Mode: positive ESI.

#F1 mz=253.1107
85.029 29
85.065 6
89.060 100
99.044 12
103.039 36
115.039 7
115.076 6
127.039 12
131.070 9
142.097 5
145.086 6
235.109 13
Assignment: Low-mass fragments fit 145.086 C7H13O3+, 142.097 C6H12N3O+, 131.070 C6H11O3+, 115.076 C6H11O2+, 103.039 C4H7O3+, 89.060 C4H9O2+, 85.065 C5H9O+. Often a marker: 89.060 (polyethylene glycol unit); isomers are possible. Ranked ion formulas (unconfirmed): C10H21O5S+ (score 0.09, explains 79%). tR 56 s.

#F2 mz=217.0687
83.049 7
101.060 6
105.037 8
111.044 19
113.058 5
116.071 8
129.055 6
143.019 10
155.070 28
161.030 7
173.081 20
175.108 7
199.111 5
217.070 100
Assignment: Low-mass fragments fit 101.060 C5H9O2+. tR 54 s.

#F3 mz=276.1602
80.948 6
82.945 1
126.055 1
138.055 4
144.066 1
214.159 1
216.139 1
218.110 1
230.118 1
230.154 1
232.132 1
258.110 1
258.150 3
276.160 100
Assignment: Ion formula probably C16H22NO3+. tR 42 s.
Candidates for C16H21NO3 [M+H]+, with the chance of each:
O=C1CC2=C(CCCN3CCC4=CCC(O)CC423)CO1: 13%
Annotinine, CC1CC23C4CCCN2CC2OC2C13C1CC4OC1=O: 8%
Annotine, CC12CC34C5CCCN3CC=CC4(O)C1CC5OC2=O: 6%
not listed: 73%
Peaks:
126.055 = C6H8NO2+
138.055 = C7H8NO2+
144.066 = C6H10NO3+
214.159 = C15H20N+ (loss of CH2O3)
216.139 = C14H18NO+ (loss of C2H4O2)
230.118 = C14H16NO2+ (loss of C2H6O)
230.154 = C15H20NO+ (loss of CH2O2)
258.150 = C16H20NO2+ (loss of H2O)
276.160 = C16H22NO3+ precursor

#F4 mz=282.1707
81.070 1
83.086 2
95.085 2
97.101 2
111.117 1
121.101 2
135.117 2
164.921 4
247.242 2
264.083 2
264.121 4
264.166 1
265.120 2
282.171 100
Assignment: Ion formula probably C15H24NO4+. This scan alone may not settle the call. tR 46 s.

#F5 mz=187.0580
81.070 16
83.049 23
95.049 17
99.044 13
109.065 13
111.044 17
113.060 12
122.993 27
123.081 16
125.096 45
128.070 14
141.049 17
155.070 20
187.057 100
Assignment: Ion formula C6H12NaO5+; adduct and structure open. This scan alone may not settle the call. tR 55 s.

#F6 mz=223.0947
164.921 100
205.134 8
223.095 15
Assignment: Ion formula C10H16NaO4+; adduct and structure open. This ion alone may not settle the call. Some main peaks are unassigned, so the spectrum may be mixed. tR 43 s.

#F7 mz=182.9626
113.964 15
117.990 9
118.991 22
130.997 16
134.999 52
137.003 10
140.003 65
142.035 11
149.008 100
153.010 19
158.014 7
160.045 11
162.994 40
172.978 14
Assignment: Likely inorganic or metal-containing ion. This scan alone may not settle the call. tR 36 s.

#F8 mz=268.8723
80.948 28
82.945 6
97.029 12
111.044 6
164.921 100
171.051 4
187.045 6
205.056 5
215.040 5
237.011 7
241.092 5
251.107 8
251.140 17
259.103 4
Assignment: Likely inorganic or metal-containing ion. This scan alone may not settle the call. tR 39 s.

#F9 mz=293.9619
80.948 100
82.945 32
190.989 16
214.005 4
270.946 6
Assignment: Likely inorganic or metal-containing ion. tR 38 s.

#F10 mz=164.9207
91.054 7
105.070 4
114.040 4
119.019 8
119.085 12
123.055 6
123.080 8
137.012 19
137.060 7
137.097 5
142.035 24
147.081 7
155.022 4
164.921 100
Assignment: No confident match or formula. tR 52 s.

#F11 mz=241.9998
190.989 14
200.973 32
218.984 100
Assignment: Likely inorganic or metal-containing ion. tR 33 s.

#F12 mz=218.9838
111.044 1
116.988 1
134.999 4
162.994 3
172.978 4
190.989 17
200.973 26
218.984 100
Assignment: Likely inorganic or metal-containing ion. This scan alone may not settle the call. tR 34 s.

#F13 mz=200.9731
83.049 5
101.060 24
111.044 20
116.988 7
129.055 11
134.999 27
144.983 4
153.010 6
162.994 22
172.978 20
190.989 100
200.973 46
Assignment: Probably not a sample metabolite as such: calcium adduct ion, CaC8H3NO3+. tR 34 s.

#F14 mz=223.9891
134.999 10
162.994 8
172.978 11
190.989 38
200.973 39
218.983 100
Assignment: Likely metal adduct ion. tR 34 s.

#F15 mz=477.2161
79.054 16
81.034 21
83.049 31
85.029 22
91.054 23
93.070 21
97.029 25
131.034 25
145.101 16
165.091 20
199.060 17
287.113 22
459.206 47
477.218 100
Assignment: Precursor loses H2O to 459.206. Ranked ion formulas (unconfirmed): C22H39O7P2+ (score 0.63, explains 96%); C22H37O9S+ (score 0.11, explains 100%). The first would be C22H38O7P2 as [M+H]+. Assuming C22H39O7P2+: fragments: 459.206 C22H37O6P2+, 165.091 C10H13O2+, 145.101 C11H13+, 131.034 C5H7O4+, 97.029 C5H5O2+, 93.070 C7H9+, 91.054 C7H7+, 85.029 C4H5O2+, 83.049 C5H7O+, 81.034 C5H5O+, 79.054 C6H7+. tR 57 s.

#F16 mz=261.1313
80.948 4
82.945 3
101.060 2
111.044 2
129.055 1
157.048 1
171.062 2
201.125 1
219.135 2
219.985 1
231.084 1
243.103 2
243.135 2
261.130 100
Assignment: Ion formula probably C10H22NaO6+. This scan alone may not settle the call. tR 49 s.

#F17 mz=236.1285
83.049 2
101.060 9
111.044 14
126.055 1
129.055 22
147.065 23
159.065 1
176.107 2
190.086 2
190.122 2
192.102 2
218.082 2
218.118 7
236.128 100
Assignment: Ion formula C13H18NO3+; adduct and structure open. tR 59 s.
Peaks:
83.049 = C5H7O+
101.060 = C5H9O2+
111.044 = C6H7O2+
126.055 = C6H8NO2+
176.107 = C11H14NO+ (loss of C2H4O2)
190.086 = C11H12NO2+ (loss of C2H6O)
190.122 = C12H16NO+ (loss of CH2O2)
192.102 = C11H14NO2+ (loss of C2H4O)
218.118 = C13H16NO2+ (loss of H2O)
236.128 = C13H18NO3+ precursor

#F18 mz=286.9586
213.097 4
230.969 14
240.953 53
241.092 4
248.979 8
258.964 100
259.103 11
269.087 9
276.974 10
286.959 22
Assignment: Likely inorganic or metal-containing ion. tR 35 s.

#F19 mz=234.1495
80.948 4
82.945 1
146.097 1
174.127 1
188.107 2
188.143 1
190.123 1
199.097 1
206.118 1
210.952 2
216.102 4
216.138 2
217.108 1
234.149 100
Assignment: Ion formula C14H20NO2+; adduct and structure open. This scan alone may not settle the call. tR 42 s.

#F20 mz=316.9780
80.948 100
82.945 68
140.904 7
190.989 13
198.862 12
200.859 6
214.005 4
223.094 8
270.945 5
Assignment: Likely inorganic or metal-containing ion. tR 38 s.

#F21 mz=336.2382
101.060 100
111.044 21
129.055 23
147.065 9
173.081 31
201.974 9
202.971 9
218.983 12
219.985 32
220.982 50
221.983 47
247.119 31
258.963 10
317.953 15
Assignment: Low-mass fragments fit 147.065 C6H11O4+, 111.044 C6H7O2+, 101.060 C5H9O2+. tR 33 s.

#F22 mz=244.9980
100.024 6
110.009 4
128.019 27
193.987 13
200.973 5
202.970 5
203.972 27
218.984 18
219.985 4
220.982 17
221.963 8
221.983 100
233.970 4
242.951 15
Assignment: Likely inorganic or metal-containing ion. tR 35 s.

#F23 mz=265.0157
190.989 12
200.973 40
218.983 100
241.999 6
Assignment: Likely metal adduct ion. tR 34 s.

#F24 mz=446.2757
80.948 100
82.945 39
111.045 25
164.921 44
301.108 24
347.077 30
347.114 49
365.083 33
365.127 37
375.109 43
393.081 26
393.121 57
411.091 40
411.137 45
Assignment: Low-mass fragments fit 111.045 C6H7O2+. tR 45 s.

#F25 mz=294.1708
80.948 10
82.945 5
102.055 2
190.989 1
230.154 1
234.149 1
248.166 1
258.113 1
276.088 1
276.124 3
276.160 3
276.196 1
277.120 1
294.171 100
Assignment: Ion formula probably C16H24NO4+. This scan alone may not settle the call. tR 43 s.

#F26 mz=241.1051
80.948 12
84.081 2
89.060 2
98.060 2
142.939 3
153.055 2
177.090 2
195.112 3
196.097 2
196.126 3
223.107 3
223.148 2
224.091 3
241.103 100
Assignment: Precursor loses CH2O2 + H2O to 177.090. Low-mass fragments fit 153.055 C8H9O3+, 98.060 C5H8NO+, 89.060 C4H9O2+, 84.081 C5H10N+. Often a marker: 89.060 (polyethylene glycol unit); isomers are possible. tR 44 s.

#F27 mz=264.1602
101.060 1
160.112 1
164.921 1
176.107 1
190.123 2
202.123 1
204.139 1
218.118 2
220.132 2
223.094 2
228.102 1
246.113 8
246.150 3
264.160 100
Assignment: Ion formula C15H22NO3+; adduct and structure open. tR 41 s.
Peaks:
101.060 = C5H9O2+
160.112 = C11H14N+
176.107 = C11H14NO+ (loss of C4H8O2)
190.123 = C12H16NO+ (loss of C3H6O2)
202.123 = C13H16NO+ (loss of C2H6O2)
204.139 = C13H18NO+ (loss of C2H4O2)
218.118 = C13H16NO2+ (loss of C2H6O)
246.150 = C15H20NO2+ (loss of H2O)
264.160 = C15H22NO3+ precursor

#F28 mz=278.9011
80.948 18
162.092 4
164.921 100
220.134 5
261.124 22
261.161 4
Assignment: Likely inorganic or metal-containing ion. This scan alone may not settle the call. tR 39 s.

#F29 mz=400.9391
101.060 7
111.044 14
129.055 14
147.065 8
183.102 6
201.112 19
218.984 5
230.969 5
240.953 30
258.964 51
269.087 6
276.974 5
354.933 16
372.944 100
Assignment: Likely inorganic or metal-containing ion. tR 34 s.

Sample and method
Source given for the study: environmental samples
MS platform: Q Exactive
Study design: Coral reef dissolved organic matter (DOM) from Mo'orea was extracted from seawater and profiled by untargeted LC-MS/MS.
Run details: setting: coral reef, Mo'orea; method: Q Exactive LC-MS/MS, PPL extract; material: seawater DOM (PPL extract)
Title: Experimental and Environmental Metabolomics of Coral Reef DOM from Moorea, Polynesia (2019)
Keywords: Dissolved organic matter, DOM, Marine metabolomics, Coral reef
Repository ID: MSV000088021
